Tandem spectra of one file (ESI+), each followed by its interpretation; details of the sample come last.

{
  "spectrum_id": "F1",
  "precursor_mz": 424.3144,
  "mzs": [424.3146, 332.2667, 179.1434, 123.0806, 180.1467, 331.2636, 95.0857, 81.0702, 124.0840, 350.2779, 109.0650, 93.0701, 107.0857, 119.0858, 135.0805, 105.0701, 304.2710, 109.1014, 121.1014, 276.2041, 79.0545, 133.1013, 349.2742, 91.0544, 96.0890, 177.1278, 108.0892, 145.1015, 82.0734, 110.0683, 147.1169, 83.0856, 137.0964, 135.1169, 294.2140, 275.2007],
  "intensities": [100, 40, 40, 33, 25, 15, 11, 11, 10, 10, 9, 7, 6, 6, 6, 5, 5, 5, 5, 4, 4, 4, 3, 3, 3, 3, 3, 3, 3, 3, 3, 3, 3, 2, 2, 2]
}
Low-mass fragments fit 147.1169 C11H15+, 145.1015 C11H13+, 137.0964 C9H13O+, 135.1169 C10H15+, 135.0805 C9H11O+, 133.1013 C10H13+, 123.0806 C8H11O+, 121.1014 C9H13+, 119.0858 C9H11+, 109.1014 C8H13+, 109.0650 C7H9O+, 107.0857 C8H11+, 105.0701 C8H9+, 95.0857 C7H11+, 93.0701 C7H9+, 91.0544 C7H7+, 83.0856 C6H11+, 81.0702 C6H9+, 79.0545 C6H7+. RT = 746 s

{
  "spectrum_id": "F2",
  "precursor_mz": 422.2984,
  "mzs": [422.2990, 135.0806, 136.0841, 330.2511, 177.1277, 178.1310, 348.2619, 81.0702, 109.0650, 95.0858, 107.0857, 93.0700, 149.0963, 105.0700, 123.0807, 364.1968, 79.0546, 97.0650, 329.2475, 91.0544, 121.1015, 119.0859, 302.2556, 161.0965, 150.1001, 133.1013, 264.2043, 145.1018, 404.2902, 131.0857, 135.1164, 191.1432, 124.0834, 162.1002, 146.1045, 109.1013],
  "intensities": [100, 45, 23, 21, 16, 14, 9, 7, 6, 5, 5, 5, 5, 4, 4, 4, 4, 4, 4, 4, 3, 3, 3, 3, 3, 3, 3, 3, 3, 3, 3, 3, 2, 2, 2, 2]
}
Low-mass fragments fit 149.0963 C10H13O+, 145.1018 C11H13+, 135.0806 C9H11O+, 133.1013 C10H13+, 131.0857 C10H11+, 123.0807 C8H11O+, 121.1015 C9H13+, 119.0859 C9H11+, 109.0650 C7H9O+, 107.0857 C8H11+, 105.0700 C8H9+, 97.0650 C6H9O+, 95.0858 C7H11+, 93.0700 C7H9+, 91.0544 C7H7+, 81.0702 C6H9+, 79.0546 C6H7+. RT = 721 s

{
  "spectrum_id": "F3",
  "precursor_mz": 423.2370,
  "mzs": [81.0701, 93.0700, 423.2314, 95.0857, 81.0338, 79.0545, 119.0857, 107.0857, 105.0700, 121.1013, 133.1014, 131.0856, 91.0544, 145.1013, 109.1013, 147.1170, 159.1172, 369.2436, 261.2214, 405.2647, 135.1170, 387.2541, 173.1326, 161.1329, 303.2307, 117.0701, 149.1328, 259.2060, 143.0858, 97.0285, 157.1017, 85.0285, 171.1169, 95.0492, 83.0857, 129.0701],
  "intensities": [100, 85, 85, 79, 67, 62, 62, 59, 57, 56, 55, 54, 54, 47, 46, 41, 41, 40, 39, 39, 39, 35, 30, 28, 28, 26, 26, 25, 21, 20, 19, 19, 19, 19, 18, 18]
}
Low-mass fragments fit 173.1326 C13H17+, 171.1169 C13H15+, 161.1329 C12H17+, 159.1172 C12H15+, 157.1017 C12H13+, 149.1328 C11H17+, 147.1170 C11H15+, 145.1013 C11H13+, 143.0858 C11H11+, 135.1170 C10H15+, 133.1014 C10H13+, 131.0856 C10H11+, 129.0701 C10H9+, 121.1013 C9H13+, 119.0857 C9H11+, 117.0701 C9H9+, 109.1013 C8H13+, 107.0857 C8H11+, 105.0700 C8H9+, 97.0285 C5H5O2+, 95.0857 C7H11+, 95.0492 C6H7O+, 93.0700 C7H9+, 91.0544 C7H7+, 85.0285 C4H5O2+, 83.0857 C6H11+, 81.0701 C6H9+, 81.0338 C5H5O+, 79.0545 C6H7+. Commonly read as 91.0544 (benzyl or tropylium), though other structures fit. Ranked ion formulas (unconfirmed): C23H35O7+ 0.29. RT = 660 s

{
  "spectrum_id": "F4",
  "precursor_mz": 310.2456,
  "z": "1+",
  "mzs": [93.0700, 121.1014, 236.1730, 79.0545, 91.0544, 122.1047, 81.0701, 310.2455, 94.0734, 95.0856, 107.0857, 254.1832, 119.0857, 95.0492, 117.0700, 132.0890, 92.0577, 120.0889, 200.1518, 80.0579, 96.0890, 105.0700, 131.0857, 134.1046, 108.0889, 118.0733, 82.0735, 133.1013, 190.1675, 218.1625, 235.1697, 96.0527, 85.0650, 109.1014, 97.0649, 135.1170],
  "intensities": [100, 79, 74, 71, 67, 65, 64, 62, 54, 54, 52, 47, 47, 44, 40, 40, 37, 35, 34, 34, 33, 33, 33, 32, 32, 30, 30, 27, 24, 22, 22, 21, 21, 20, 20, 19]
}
Tentative composition C19H33O3+. What was isolated is the M+1 isotope of that ion. (p = 0.89). RT = 729 s

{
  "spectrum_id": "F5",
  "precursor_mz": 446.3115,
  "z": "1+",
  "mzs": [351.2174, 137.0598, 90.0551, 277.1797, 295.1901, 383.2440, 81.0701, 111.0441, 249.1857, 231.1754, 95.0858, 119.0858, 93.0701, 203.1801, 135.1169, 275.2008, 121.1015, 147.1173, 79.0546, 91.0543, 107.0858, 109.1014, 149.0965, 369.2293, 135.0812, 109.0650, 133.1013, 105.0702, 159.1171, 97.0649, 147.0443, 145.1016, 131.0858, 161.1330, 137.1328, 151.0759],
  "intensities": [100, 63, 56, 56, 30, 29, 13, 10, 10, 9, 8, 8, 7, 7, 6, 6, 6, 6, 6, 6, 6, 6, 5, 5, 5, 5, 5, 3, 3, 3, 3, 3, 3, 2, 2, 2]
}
Low-mass fragments fit 149.0965 C10H13O+, 147.1173 C11H15+, 135.1169 C10H15+, 121.1015 C9H13+, 119.0858 C9H11+, 111.0441 C6H7O2+, 109.1014 C8H13+, 107.0858 C8H11+, 95.0858 C7H11+, 93.0701 C7H9+, 91.0543 C7H7+, 90.0551 C3H8NO2+, 81.0701 C6H9+, 79.0546 C6H7+. RT = 655 s

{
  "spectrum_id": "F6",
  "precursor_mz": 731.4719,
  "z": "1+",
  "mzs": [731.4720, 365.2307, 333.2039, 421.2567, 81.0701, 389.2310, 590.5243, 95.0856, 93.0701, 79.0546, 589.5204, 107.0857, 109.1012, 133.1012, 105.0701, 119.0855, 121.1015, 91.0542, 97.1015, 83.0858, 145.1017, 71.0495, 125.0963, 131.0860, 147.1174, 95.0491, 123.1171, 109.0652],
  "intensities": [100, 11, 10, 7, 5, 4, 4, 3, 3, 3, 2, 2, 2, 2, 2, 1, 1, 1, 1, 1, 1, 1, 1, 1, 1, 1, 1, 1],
  "assignment": ["precursor", "C19H34NaO5+", "C18H30NaO4+", "C22H38NaO6+", "C6H9+", "C21H34NaO5+", "", "C7H11+", "C7H9+", "C6H7+", "", "C8H11+", "C8H13+", "C10H13+", "C8H9+", "C9H11+", "C9H13+", "C7H7+", "C7H13+", "C6H11+", "C11H13+", "C4H7O+", "C8H13O+", "C10H11+", "C11H15+", "C6H7O+", "C9H15+", "C7H9O+"]
}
Tentative composition C40H68NaO10+. (p = 0.57). RT = 747 s

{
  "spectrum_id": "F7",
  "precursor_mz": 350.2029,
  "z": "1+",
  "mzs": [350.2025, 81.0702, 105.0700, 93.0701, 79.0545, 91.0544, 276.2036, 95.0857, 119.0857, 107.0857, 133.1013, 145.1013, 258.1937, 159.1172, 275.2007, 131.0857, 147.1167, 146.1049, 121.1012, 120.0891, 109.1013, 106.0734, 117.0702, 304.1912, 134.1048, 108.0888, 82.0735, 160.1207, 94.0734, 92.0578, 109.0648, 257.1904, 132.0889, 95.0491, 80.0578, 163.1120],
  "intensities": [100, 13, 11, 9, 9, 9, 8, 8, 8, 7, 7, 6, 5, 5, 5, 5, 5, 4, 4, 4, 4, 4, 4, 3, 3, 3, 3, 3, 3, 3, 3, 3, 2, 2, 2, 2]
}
Tentative composition C18H30NaO5+. What was isolated is the M+1 isotope of that ion. (p = 0.64). RT = 631 s

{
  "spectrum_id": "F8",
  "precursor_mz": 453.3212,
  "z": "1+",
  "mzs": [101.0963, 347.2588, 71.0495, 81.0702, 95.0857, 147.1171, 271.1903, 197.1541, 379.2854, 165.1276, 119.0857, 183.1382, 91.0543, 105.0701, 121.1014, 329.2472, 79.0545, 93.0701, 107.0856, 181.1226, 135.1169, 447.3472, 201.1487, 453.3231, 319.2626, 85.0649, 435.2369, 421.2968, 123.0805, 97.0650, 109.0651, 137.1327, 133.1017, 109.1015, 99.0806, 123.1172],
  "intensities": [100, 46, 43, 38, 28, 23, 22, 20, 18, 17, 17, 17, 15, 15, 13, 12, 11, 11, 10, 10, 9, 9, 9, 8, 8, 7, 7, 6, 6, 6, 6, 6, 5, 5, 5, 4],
  "assignment": ["C6H13O+", "C22H35O3+", "C4H7O+", "C6H9+", "C7H11+", "C11H15+", "C15H27O4+", "C12H21O2+", "C23H39O4+ (C3H6O2 lost)", "C11H17O+", "C9H11+", "C11H19O2+", "C7H7+", "C8H9+", "C9H13+", "", "C6H7+", "C7H9+", "C8H11+", "C11H17O2+", "C10H15+", "", "C11H21O3+", "precursor", "C21H35O2+", "C5H9O+", "", "C25H41O5+ (CH4O lost)", "C8H11O+", "C6H9O+", "C7H9O+", "C10H17+", "C10H13+", "C8H13+", "C6H11O+", "C9H15+"]
}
Tentative composition C26H45O6+. (p = 0.70). RT = 683 s

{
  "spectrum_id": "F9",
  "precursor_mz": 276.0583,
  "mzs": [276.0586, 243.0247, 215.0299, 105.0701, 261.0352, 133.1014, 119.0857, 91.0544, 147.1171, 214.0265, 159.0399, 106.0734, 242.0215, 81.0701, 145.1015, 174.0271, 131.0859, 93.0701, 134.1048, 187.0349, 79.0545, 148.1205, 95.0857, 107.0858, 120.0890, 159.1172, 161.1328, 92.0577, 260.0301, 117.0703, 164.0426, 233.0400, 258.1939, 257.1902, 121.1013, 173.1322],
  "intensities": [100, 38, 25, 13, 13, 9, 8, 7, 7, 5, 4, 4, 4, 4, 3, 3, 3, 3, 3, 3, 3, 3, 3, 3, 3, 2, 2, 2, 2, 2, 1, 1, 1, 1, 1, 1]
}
Tentative composition C14H11O6+. What was isolated is the M+1 isotope of that ion. RT = 615 s

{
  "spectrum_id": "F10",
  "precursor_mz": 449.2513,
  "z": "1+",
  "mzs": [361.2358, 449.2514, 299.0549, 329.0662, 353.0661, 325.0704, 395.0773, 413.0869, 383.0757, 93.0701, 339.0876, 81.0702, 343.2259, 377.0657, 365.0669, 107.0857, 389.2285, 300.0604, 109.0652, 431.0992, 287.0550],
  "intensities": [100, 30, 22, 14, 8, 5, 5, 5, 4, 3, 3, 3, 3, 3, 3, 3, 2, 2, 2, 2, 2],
  "assignment": ["C20H34NaO4+ (C3H4O3 lost)", "precursor", "", "", "", "", "", "", "", "", "", "", "", "", "", "", "", "", "", "", ""]
}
Ion C23H38NaO7+, likely [M+Na]+ of C23H38O7; structure open. (p = 0.79). RT = 688 s

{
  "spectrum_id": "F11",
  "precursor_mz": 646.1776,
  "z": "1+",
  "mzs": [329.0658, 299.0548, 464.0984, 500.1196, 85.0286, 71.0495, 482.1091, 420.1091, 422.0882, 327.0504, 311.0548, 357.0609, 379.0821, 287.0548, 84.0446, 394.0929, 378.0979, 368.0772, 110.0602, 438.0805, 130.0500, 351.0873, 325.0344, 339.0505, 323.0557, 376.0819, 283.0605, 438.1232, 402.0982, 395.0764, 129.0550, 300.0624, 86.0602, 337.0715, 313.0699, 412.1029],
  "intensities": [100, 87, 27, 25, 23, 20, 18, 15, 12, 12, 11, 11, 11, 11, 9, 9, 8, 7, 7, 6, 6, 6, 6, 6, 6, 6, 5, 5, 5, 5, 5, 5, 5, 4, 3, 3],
  "assignment": ["C17H13O7+", "C16H11O6+", "C24H18NO9+", "C24H22NO11+", "C4H5O2+", "C4H7O+", "C24H20NO10+", "C23H18NO7+", "C22H16NO8+", "C17H11O7+", "C17H11O6+", "C18H13O8+", "C21H15O7+", "C15H11O6+", "C4H6NO+", "C21H16NO7+", "C21H16NO6+", "C19H14NO7+", "C6H8NO+", "", "C5H8NO3+", "C20H15O6+", "C17H9O7+", "C18H11O7+", "C18H11O6+", "C21H14NO6+", "C16H11O5+", "", "C23H16NO6+", "C21H15O8+", "C6H9O3+", "", "C4H8NO+", "C19H13O6+", "", ""]
}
Ion C30H32NO15+, likely [M+H]+ of C30H31NO15; structure open. (p = 0.76). RT = 611 s

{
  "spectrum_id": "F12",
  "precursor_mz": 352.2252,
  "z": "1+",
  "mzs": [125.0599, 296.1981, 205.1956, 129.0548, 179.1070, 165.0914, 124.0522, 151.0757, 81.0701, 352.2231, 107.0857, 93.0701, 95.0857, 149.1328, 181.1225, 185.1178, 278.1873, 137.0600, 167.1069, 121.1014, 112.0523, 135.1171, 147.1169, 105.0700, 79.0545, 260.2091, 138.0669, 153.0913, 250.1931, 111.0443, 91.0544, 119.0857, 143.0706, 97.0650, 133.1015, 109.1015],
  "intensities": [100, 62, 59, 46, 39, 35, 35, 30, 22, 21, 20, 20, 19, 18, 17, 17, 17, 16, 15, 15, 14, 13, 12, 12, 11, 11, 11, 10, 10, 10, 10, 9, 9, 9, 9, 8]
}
Ranked ion formulas (unconfirmed): C16H35NO5P+ 0.68. The first would be C16H34NO5P as [M+H]+. If C16H35NO5P+: fragments: 296.1981 C13H31NO4P+, 205.1956 C15H25+, 181.1225 C11H17O2+, 179.1070 C11H15O2+, 167.1069 C10H15O2+, 165.0914 C10H13O2+, 153.0913 C9H13O2+, 151.0757 C9H11O2+, 149.1328 C11H17+, 147.1169 C11H15+, 137.0600 C8H9O2+, 135.1171 C10H15+, 133.1015 C10H13+, 125.0599 C7H9O2+, 121.1014 C9H13+, 119.0857 C9H11+, 111.0443 C6H7O2+, 109.1015 C8H13+, 107.0857 C8H11+, 105.0700 C8H9+, 97.0650 C6H9O+, 95.0857 C7H11+, 93.0701 C7H9+, 91.0544 C7H7+, 81.0701 C6H9+, 79.0545 C6H7+. RT = 686 s

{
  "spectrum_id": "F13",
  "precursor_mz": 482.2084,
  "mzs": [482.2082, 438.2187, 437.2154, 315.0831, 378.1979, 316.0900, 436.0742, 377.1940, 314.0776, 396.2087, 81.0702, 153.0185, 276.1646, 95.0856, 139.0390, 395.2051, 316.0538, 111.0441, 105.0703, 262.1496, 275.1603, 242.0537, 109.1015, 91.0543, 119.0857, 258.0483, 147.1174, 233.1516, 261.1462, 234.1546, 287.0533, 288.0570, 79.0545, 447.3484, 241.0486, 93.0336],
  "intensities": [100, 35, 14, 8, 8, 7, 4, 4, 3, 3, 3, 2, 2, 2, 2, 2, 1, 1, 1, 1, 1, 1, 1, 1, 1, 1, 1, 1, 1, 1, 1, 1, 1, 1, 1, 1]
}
Tentative composition C22H34NaO10+. What was isolated is the M+1 isotope of that ion. RT = 629 s

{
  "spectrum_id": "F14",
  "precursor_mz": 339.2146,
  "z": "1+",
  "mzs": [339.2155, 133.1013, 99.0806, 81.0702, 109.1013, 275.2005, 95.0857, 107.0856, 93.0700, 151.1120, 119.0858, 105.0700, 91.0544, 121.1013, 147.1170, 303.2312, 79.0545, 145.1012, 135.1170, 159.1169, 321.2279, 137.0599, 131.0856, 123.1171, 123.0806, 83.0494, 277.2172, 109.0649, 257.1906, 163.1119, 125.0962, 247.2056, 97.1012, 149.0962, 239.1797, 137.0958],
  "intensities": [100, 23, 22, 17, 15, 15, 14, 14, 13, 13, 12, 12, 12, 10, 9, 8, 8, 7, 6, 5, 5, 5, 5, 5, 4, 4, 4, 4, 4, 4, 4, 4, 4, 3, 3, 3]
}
Low-mass fragments fit 159.1169 C12H15+, 147.1170 C11H15+, 145.1012 C11H13+, 135.1170 C10H15+, 133.1013 C10H13+, 131.0856 C10H11+, 125.0962 C8H13O+, 123.1171 C9H15+, 123.0806 C8H11O+, 121.1013 C9H13+, 119.0858 C9H11+, 109.1013 C8H13+, 109.0649 C7H9O+, 107.0856 C8H11+, 105.0700 C8H9+, 99.0806 C6H11O+, 97.1012 C7H13+, 95.0857 C7H11+, 93.0700 C7H9+, 91.0544 C7H7+, 83.0494 C5H7O+, 81.0702 C6H9+, 79.0545 C6H7+. Commonly read as 91.0544 (benzyl or tropylium), though other structures fit. RT = 634 s

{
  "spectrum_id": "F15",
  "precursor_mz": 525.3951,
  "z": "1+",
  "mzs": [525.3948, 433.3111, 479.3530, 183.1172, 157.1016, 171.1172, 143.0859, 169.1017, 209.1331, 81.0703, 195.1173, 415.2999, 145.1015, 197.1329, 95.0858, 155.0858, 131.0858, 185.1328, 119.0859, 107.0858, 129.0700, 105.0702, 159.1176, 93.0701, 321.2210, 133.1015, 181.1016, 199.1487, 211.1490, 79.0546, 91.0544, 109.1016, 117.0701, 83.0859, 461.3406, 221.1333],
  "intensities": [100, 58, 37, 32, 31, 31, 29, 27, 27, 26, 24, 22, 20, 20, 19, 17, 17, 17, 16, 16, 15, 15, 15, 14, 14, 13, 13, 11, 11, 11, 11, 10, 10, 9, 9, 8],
  "assignment": ["precursor", "", "C32H47O3+ (C2H6O lost)", "C14H15+", "C12H13+", "C13H15+", "C11H11+", "C13H13+", "C16H17+", "C6H9+", "C15H15+", "", "C11H13+", "C15H17+", "C7H11+", "C12H11+", "C10H11+", "C14H17+", "C9H11+", "C8H11+", "C10H9+", "C8H9+", "C12H15+", "C7H9+", "C23H29O+", "C10H13+", "C14H13+", "C15H19+", "C16H19+", "C6H7+", "C7H7+", "C8H13+", "C9H9+", "C6H11+", "C32H45O2+ (C2H8O2 lost)", "C17H17+"]
}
Tentative composition C34H53O4+. (p = 0.78). RT = 754 s

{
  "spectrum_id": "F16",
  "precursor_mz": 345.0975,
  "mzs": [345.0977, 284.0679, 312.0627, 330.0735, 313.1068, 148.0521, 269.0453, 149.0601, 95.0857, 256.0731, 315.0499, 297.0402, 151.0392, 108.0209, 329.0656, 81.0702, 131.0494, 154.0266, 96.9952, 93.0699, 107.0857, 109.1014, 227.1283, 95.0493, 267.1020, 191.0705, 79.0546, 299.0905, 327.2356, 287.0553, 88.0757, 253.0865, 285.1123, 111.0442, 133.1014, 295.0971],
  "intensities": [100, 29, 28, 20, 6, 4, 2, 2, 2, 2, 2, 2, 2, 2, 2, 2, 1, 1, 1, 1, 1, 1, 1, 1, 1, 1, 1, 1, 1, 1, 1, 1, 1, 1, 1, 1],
  "assignment": ["precursor", "C16H12O5+•", "C17H12O6+•", "C17H14O7+•", "", "C9H8O2+•", "C15H9O5+ (C3H8O2 lost)", "C9H9O2+", "C7H11+", "", "C16H11O7+ (C2H6 lost)", "C16H9O6+ (C2H8O lost)", "C8H7O3+", "", "C17H13O7+ (CH4 lost)", "C6H9+", "C9H7O+", "", "", "C7H9+", "C8H11+", "", "", "", "", "", "", "", "", "", "", "", "", "", "", ""]
}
[M+H]+ of C18H16O7; a weak lead is Cirsilineol, COc1cc(-c2cc(=O)c3c(O)c(OC)c(OC)cc3o2)ccc1O or something close to it. (p = 0.51). RT = 639 s.
Chance of each structure for C18H16O7 [M+H]+: Cirsilineol, COc1cc(-c2cc(=O)c3c(O)c(OC)c(OC)cc3o2)ccc1O (0.11); Eupatorin, COc1ccc(-c2cc(=O)c3c(O)c(OC)c(OC)cc3o2)cc1O (0.11); none of these (0.78)

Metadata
Study organism: Solanum lycopersicum
Mass spectrometer: Q Exactive
Preparation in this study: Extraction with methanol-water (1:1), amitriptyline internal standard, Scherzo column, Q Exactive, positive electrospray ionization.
Run details: method: Scherzo column, positive ESI, Q Exactive; material: soil; extract: methanol-water (1:1)
Title: Tomato Endophyte Positive Mode
